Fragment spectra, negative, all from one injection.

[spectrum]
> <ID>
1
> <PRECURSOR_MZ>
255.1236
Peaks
    picco 57.034 int. 62 [C3H5O-]
    picco 65.021 int. 64
    picco 123.081 int. 91 [C8H11O-]
    picco 145.108 int. 68
    picco 211.134 int. 100 [C12H19O3-]
    picco 255.124 int. 95 [precursor]
Result: Tentative composition C13H19O5-. Confidence 0.81. The spectrum may be mixed. RT 7.1 min. Collision energy 30.
Possible structures for C13H20O5 [M-H]- (probability): Tricladic acid B, C=C(C(=O)O)C(=CCCCCC(O)CC)C(=O)O 0.18; Tricladic acid A, C=C(C(=O)O)C(=CCCCCCC(C)O)C(=O)O 0.07; 6-hydroxy-2-methylidene-3-(7-oxooxepan-2-yl)hexanoic acid, C=C(C(=O)O)C(CCCO)C1CCCCC(=O)O1 0.07; something else 0.68

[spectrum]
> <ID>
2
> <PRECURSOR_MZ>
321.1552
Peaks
    picco 57.034 int. 39 [C3H5O-]
    picco 59.014 int. 100 [C2H3O2-]
    picco 90.883 int. 35
    picco 113.061 int. 72 [C6H9O2-]
    picco 281.151 int. 37
Result: Tentative composition C14H25O8-. Confidence 0.89. The spectrum may be mixed. RT 7.1 min. Collision energy 30.

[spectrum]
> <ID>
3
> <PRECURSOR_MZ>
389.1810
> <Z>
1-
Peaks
    picco 51.808 int. 6
    picco 59.014 int. 100 [C2H3O2-]
    picco 70.551 int. 6
Result: The ion is C18H29O9-. This scan alone may not settle the call. Confidence 0.96. The spectrum may be mixed. RT 7.1 min. Collision energy 30.

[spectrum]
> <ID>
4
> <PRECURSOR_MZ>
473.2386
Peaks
    picco 59.014 int. 100 [C2H3O2-]
    picco 87.008 int. 38 [C3H3O3-]
    picco 100.869 int. 17
    picco 119.080 int. 18
    picco 143.072 int. 22 [C7H11O3-]
    picco 197.933 int. 17
    picco 267.722 int. 19
    picco 436.276 int. 17
Result: Tentative composition C23H37O10-. Confidence 0.59. The spectrum may be mixed. RT 7.1 min. Collision energy 30.

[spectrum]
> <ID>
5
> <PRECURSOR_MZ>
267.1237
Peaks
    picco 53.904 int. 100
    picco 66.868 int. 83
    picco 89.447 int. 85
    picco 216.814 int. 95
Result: Tentative composition C14H19O5-. This ion alone may not settle the call. The spectrum may be mixed. RT 7.0 min. Collision energy 30.

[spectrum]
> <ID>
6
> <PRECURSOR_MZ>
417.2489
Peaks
    picco 55.085 int. 9
    picco 59.014 int. 100 [C2H3O2-]
    picco 87.009 int. 16 [C3H3O3-]
    picco 111.035 int. 9
    picco 112.086 int. 9
    picco 175.080 int. 9
    picco 214.787 int. 9
    picco 255.150 int. 14
    picco 288.759 int. 10
    picco 312.245 int. 10
    picco 406.275 int. 10
Result: The ion is C21H37O8-. This scan alone may not settle the call. Confidence 0.97. The spectrum may be mixed. RT 7.1 min. Collision energy 30.

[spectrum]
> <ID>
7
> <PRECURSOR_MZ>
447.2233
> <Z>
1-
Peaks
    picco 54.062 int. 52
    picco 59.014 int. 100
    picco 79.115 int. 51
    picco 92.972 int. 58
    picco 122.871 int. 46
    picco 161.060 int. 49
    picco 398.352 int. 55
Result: Tentative composition C21H35O10-. Some main peaks are unassigned, so the spectrum may be mixed. RT 7.1 min. Collision energy 30.

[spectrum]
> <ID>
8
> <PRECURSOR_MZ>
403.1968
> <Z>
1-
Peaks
    picco 59.014 int. 100 [C2H3O2-]
    picco 77.883 int. 17
    picco 87.009 int. 32 [C3H3O3-]
    picco 97.066 int. 27 [C6H9O-]
    picco 113.060 int. 21 [C6H9O2-]
    picco 273.036 int. 18
    picco 285.195 int. 17
    picco 334.997 int. 23
    picco 403.202 int. 21 [precursor]
Result: The ion is C19H31O9-. This scan alone may not settle the call. Confidence 0.91. The spectrum may be mixed. RT 7.1 min. Collision energy 30.

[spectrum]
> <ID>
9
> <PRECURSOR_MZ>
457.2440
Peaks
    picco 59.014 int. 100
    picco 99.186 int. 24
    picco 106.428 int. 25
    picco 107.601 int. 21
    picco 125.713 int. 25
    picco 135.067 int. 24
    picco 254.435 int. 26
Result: Tentative composition C23H37O9-. This scan alone may not settle the call. The spectrum may be mixed. RT 7.1 min. Collision energy 30.

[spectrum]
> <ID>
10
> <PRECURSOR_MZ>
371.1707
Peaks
    picco 59.014 int. 100 [C2H3O2-]
    picco 83.089 int. 26
    picco 87.009 int. 24 [C3H3O3-]
    picco 99.045 int. 26 [C5H7O2-]
    picco 109.033 int. 21
    picco 195.958 int. 20
Result: Tentative composition C18H27O8-. Confidence 0.65. The spectrum may be mixed. RT 7.1 min. Collision energy 30.

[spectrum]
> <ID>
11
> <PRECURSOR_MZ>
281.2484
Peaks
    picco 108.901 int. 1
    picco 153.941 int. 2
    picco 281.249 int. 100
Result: The ion is C18H33O2-. Possibly formed in the source. RT 7.1 min. Collision energy 30.

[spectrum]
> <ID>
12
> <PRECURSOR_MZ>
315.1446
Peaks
    picco 59.014 int. 100 [C2H3O2-]
    picco 87.009 int. 36 [C3H3O3-]
    picco 297.246 int. 22
    picco 315.145 int. 26 [precursor]
Result: Tentative composition C15H23O7-. This scan alone may not settle the call. Confidence 0.82. RT 7.1 min. Collision energy 30.

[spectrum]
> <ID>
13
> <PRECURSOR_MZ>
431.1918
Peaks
    picco 54.250 int. 25
    picco 59.014 int. 100 [C2H3O2-]
    picco 87.009 int. 63 [C3H3O3-]
    picco 89.510 int. 31
    picco 176.677 int. 29
    picco 192.628 int. 30
    picco 234.144 int. 31
Result: Tentative composition C20H31O10-. Confidence 0.85. The spectrum may be mixed. RT 7.1 min. Collision energy 30.

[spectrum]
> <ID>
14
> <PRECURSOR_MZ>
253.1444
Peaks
    picco 70.099 int. 13
    picco 209.154 int. 100 [C13H21O2-]
Result: Likely formula C14H22O4 ([M-H]-, ion C14H21O4-). This scan alone may not settle the call. Confidence 0.80. The spectrum may be mixed. RT 7.1 min. Collision energy 30.
Possible structures for C14H22O4 [M-H]- (probability): C=C1C(=O)OC(CCCCCCCC)C1C(=O)O 0.23; 4-methyl-2-octyl-5-oxo-2H-furan-3-carboxylic acid, CCCCCCCCC1OC(=O)C(C)=C1C(=O)O 0.03; something else 0.74

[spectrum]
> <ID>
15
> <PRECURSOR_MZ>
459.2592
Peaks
    picco 59.014 int. 100 [C2H3O2-]
    picco 103.871 int. 23
    picco 113.061 int. 34 [C6H9O2-]
    picco 278.120 int. 23
    picco 352.964 int. 25
    picco 362.997 int. 26
    picco 388.842 int. 21
Result: Tentative composition C23H39O9-. This scan alone may not settle the call. Confidence 0.71. The spectrum may be mixed. RT 7.1 min. Collision energy 30.

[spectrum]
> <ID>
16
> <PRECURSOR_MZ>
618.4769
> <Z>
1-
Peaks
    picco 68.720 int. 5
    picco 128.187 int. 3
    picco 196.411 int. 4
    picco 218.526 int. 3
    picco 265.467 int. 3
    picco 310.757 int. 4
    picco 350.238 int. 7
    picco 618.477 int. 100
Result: The ion is C34H68NO6S-. This scan alone may not settle the call. RT 7.1 min. Collision energy 30.

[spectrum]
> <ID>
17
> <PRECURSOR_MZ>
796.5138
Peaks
    picco 97.066 int. 9 [C6H9O-]
    picco 123.082 int. 7 [C8H11O-]
    picco 140.013 int. 10
    picco 196.039 int. 11
    picco 243.141 int. 7
    picco 271.208 int. 25 [C19H27O-]
    picco 283.264 int. 100 [C18H35O2-]
    picco 287.165 int. 11 [C18H23O3-]
    picco 301.217 int. 8 [C20H29O2-]
    picco 315.198 int. 24
    picco 480.312 int. 13
    picco 511.295 int. 7
    picco 750.477 int. 8
    picco 796.515 int. 7 [precursor]
Result: Likely formula C43H76NO10P ([M-H]-, ion C43H75NO10P-). Confidence 0.94. RT 7.1 min. Collision energy 30.

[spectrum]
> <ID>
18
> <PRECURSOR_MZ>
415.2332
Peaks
    picco 50.332 int. 18
    picco 59.014 int. 100 [C2H3O2-]
    picco 61.820 int. 14
    picco 70.929 int. 14
    picco 79.546 int. 16
    picco 87.009 int. 21 [C3H3O3-]
    picco 101.815 int. 15
    picco 199.281 int. 16
Result: The ion is C21H35O8-. Confidence 0.94. The spectrum may be mixed. RT 7.1 min. Collision energy 30.

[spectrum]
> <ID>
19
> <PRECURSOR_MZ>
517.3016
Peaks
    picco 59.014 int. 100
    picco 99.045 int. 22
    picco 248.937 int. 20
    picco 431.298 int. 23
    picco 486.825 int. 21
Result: Unassigned. The spectrum may be mixed. RT 7.1 min. Collision energy 30.

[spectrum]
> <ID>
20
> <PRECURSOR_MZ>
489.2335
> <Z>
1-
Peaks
    picco 59.014 int. 100 [C2H3O2-]
    picco 87.009 int. 47 [C3H3O3-]
    picco 113.060 int. 36 [C6H9O2-]
    picco 143.071 int. 41 [C7H11O3-]
Result: Tentative composition C23H37O11-. This scan alone may not settle the call. Confidence 0.71. The spectrum may be mixed. RT 7.1 min. Collision energy 30.

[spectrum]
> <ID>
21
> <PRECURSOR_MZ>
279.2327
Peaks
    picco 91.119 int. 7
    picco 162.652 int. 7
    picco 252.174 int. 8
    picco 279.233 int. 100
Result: The ion is C18H31O2-. Possibly formed in the source. RT 7.1 min. Collision energy 30.

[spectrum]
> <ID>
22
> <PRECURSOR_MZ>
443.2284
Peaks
    picco 59.014 int. 100 [C2H3O2-]
    picco 94.064 int. 24
    picco 113.061 int. 33 [C6H9O2-]
    picco 359.149 int. 25 [C20H23O6-]
    picco 369.819 int. 23
    picco 380.154 int. 22
Result: Tentative composition C22H35O9-. This ion alone may not settle the call. Confidence 0.74. The spectrum may be mixed. RT 7.1 min. Collision energy 30.

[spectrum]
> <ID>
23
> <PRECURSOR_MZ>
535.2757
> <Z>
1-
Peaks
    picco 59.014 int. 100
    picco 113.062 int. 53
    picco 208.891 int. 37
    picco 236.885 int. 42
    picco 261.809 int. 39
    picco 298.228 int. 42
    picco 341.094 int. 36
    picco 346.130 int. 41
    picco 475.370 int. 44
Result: Tentative composition C25H43O12-. This ion alone may not settle the call. Some main peaks are unassigned, so the spectrum may be mixed. RT 7.1 min. Collision energy 30.

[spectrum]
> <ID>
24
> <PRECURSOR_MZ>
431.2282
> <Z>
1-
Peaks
    picco 51.511 int. 19
    picco 59.014 int. 100 [C2H3O2-]
    picco 87.009 int. 41 [C3H3O3-]
    picco 163.653 int. 20
    picco 228.301 int. 19
    picco 371.210 int. 22
Result: Tentative composition C21H35O9-. Confidence 0.69. RT 7.1 min. Collision energy 30.

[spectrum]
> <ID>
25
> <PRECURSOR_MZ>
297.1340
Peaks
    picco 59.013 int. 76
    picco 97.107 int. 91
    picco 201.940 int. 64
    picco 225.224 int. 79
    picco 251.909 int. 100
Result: Tentative composition C15H21O6-. This scan alone may not settle the call. The spectrum may be mixed. RT 7.1 min. Collision energy 30.

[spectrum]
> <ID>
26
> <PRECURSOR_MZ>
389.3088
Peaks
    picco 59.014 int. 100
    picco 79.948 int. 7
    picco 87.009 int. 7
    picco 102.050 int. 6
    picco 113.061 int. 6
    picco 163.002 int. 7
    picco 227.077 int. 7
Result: Tentative formulas, best first: C22H45O3S-, score 0.57. Top candidate: [M-H]- of C22H46O3S. Assuming C22H45O3S-: main product ions: 113.061 C6H9O2-, 87.009 C3H3O3-, 59.014 C2H3O2-. The spectrum may be mixed. RT 7.1 min. Collision energy 30.

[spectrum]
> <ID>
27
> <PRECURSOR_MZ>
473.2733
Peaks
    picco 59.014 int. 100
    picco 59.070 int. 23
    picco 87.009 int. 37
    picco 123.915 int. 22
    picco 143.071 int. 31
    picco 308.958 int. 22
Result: Tentative formulas, best first: C28H41O4S-, score 0.17. The spectrum may be mixed. RT 7.1 min. Collision energy 30.

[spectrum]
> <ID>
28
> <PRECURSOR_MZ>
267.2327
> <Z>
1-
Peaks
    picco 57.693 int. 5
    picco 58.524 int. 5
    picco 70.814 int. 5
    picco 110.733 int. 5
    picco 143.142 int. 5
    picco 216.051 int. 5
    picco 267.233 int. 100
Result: The ion is C17H31O2-. This scan alone may not settle the call. RT 7.2 min. Collision energy 30.

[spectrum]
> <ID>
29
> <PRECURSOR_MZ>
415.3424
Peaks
    picco 59.014 int. 100 [C2H3O2-]
    picco 87.009 int. 8 [C3H3O3-]
    picco 143.073 int. 5
    picco 185.084 int. 5
Result: Tentative composition C24H47O5-. This scan alone may not settle the call. Confidence 0.89. The spectrum may be mixed. RT 7.1 min. Collision energy 30.

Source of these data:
Species: Caenorhabditis elegans
Acquired on: Thermo Orbitrap ID-X Tribrid
Run details: medium: NGM plates with OP50, 51 mM NaCl; material: whole worms (day 1 adults); method: negative mode lipidomics, C18; time: day 1 adult; genotype: wild type; sample source: C.Elegans tissue
Title: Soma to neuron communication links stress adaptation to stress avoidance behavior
